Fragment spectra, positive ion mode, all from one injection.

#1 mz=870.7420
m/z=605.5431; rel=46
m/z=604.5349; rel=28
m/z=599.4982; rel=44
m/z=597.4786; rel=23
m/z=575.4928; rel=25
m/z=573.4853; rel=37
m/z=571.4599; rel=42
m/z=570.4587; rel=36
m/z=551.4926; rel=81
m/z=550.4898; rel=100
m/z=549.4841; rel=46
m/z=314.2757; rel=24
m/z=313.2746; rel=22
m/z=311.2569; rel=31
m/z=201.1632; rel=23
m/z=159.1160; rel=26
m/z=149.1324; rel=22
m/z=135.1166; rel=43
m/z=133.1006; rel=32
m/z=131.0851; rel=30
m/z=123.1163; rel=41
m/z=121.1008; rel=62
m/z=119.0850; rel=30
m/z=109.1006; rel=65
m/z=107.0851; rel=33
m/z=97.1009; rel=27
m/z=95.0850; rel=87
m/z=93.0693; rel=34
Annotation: Best ion formula, uncertain: C55H98NO6+. What was isolated is the M+2 isotope of that ion. Confidence 0.56. RT = 26.9 min

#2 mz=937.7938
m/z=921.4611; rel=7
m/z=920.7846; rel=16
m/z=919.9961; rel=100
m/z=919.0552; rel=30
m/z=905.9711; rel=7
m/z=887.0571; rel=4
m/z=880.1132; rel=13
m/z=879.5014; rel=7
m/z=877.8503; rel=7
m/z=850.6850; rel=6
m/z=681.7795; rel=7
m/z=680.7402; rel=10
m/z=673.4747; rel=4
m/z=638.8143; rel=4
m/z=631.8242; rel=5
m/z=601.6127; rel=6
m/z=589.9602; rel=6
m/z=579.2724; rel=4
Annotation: Best ion formula, uncertain: C59H105N2O6+. Another ion of the same compound would help confirm this. RT = 27.1 min

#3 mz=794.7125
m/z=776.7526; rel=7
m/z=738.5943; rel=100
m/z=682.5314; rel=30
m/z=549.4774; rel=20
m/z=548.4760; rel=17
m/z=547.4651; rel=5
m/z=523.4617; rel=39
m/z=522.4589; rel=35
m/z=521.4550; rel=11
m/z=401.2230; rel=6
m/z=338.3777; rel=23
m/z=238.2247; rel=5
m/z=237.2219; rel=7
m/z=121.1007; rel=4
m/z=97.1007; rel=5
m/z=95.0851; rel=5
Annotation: Best ion formula, uncertain: C49H94NO6+. What was isolated is the M+2 isotope of that ion. RT = 26.9 min

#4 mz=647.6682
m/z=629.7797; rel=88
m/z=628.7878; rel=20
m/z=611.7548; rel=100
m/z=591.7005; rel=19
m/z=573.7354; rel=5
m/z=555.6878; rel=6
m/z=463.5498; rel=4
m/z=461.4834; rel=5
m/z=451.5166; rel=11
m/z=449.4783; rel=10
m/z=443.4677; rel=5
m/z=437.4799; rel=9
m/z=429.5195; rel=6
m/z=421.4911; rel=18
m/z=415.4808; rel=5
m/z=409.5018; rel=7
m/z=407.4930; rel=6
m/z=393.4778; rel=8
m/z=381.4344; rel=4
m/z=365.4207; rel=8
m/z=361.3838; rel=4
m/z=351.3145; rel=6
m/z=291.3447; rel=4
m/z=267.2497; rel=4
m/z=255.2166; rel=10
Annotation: Best ion formula, uncertain: C44H87O2+. This scan alone may not settle the call. Some main peaks are unassigned, so the spectrum may be mixed. RT = 26.9 min

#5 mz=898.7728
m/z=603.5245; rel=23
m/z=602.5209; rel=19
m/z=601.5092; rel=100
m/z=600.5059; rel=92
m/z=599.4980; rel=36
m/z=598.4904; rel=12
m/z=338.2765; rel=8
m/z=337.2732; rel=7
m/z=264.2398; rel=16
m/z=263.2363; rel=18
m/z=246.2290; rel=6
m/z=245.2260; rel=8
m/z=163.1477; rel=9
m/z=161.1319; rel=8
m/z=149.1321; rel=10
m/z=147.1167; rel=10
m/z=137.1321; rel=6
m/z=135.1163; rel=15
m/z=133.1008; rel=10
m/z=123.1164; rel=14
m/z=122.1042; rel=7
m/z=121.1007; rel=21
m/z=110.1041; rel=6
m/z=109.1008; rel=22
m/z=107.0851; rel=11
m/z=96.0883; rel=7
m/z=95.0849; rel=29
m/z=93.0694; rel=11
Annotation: The ion is C57H102NO6+. What was isolated is the M+2 isotope of that ion. RT = 27.2 min

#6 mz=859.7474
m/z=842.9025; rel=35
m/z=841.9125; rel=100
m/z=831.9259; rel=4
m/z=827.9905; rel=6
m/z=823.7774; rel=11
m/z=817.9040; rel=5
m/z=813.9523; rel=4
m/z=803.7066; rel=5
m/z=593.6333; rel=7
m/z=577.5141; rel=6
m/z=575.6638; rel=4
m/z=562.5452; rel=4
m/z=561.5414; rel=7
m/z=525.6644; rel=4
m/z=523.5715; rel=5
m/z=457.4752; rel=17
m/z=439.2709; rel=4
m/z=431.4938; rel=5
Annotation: Best ion formula, uncertain: C53H99N2O6+. Another ion of the same compound would help confirm this. RT = 26.8 min

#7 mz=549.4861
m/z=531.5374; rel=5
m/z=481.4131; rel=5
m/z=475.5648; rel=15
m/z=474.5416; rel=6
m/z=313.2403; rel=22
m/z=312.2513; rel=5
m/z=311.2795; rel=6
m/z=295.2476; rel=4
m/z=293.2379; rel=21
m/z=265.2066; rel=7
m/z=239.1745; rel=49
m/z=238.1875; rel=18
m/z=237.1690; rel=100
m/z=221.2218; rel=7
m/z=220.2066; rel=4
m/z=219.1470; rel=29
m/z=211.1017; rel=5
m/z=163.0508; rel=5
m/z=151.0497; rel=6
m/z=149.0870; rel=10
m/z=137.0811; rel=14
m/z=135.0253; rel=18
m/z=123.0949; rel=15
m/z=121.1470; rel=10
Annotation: The ion is C35H65O4+. This scan alone may not settle the call. Some main peaks are unassigned, so the spectrum may be mixed. RT = 27.4 min

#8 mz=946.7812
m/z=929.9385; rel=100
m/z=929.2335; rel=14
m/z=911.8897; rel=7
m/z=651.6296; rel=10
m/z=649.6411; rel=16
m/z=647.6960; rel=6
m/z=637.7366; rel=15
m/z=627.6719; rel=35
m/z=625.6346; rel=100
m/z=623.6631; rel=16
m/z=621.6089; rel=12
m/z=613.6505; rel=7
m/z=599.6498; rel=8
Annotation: Best ion formula, uncertain: C61H104NO6+. RT = 27.1 min

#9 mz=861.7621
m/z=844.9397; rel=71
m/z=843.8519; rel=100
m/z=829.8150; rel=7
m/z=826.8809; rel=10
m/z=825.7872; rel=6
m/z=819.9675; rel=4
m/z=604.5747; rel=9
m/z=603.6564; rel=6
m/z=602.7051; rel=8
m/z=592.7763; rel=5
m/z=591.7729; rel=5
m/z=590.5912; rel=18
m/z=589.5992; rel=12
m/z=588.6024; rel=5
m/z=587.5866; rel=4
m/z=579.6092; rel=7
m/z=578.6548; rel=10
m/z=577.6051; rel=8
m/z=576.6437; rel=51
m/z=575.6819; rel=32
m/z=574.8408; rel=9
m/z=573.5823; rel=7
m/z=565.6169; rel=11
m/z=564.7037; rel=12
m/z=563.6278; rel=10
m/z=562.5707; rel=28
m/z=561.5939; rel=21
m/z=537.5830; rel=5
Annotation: The ion is C53H101N2O6+. Another ion of the same compound would help confirm this. RT = 27.4 min

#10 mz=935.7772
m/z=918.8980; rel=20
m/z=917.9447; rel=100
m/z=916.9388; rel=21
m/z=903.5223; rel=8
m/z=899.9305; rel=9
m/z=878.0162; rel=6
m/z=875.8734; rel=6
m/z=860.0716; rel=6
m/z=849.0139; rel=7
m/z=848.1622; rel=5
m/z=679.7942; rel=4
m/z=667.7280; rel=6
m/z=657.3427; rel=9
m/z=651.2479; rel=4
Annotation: Best ion formula, uncertain: C59H103N2O6+. Another ion of the same compound would help confirm this. RT = 26.7 min

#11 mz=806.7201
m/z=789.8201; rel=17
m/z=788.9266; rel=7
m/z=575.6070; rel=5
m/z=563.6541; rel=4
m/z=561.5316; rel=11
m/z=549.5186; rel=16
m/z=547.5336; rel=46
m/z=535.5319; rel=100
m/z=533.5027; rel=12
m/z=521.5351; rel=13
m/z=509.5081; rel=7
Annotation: Best ion formula, uncertain: C50H96NO6+. RT = 27.1 min

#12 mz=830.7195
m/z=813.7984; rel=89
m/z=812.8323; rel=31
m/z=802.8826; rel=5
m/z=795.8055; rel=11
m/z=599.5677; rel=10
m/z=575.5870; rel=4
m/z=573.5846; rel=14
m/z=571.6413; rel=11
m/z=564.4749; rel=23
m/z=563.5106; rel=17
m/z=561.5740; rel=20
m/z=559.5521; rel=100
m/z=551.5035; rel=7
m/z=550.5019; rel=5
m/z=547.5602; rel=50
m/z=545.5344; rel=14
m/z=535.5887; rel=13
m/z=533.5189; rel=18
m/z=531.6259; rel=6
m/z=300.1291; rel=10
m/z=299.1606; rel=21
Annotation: The ion is C52H96NO6+. This scan alone may not settle the call. RT = 26.7 min

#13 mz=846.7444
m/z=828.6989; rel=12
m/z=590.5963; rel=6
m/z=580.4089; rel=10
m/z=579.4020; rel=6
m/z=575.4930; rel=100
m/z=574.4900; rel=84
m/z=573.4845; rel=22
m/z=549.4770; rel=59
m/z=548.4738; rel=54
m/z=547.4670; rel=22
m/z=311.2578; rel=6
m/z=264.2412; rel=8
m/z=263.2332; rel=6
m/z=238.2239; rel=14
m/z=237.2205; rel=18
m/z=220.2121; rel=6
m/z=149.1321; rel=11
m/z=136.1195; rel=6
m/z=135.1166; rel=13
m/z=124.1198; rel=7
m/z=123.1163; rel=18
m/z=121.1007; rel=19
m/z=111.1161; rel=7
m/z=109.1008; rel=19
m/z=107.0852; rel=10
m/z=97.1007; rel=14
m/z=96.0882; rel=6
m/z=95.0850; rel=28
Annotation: The ion is C53H98NO6+. What was isolated is the M+2 isotope of that ion. RT = 27.0 min

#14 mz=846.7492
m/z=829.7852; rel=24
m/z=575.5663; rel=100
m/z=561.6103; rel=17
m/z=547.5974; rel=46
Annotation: The ion is C53H100NO6+. This scan alone may not settle the call. RT = 27.3 min

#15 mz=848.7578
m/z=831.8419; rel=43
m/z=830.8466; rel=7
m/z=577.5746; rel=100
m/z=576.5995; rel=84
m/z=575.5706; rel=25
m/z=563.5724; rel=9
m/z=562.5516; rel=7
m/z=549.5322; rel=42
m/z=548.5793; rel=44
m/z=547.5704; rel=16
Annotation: The ion is C53H100NO6+. What was isolated is the M+2 isotope of that ion. RT = 27.3 min

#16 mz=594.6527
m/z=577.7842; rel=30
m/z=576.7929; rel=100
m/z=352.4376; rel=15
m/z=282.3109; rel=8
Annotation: Best ion formula, uncertain: C40H84NO+. This scan alone may not settle the call. RT = 27.0 min

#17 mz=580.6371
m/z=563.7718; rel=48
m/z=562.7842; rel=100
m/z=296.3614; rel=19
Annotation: Likely inorganic or metal-containing ion. This scan alone may not settle the call. Confidence 0.78. RT = 27.0 min

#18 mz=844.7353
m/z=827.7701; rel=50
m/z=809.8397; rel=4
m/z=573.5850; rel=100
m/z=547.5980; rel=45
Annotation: Best ion formula, uncertain: C53H98NO6+. Class: Glycerolipids. Confidence 0.72. RT = 26.9 min

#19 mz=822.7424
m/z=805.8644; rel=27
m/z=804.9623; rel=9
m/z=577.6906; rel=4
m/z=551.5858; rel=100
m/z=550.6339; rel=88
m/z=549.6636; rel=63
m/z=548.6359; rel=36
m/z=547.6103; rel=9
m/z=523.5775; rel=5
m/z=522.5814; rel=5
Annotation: Best ion formula, uncertain: C51H98NO6+. What was isolated is the M+2 isotope of that ion. RT = 27.4 min

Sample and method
Source given for the study: soil microbial community
Instrument: LTQ Orbitrap Velos Pro
Preparation in this study: Soil extracted with MPLEx (chloroform/methanol/water); lipid layer analysed by reversed-phase LC-MS/MS (CSH C18, 34 min gradient) on an LTQ Orbitrap Velos Pro, positive mode, HCD and CID.
Material: arid grassland soil
Treatment: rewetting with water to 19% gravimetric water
Time: 20 min after wet-up
Method: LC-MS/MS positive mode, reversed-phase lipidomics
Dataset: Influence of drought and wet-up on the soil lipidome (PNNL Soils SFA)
Keywords: soil lipidomics, drought, wet-up
Repository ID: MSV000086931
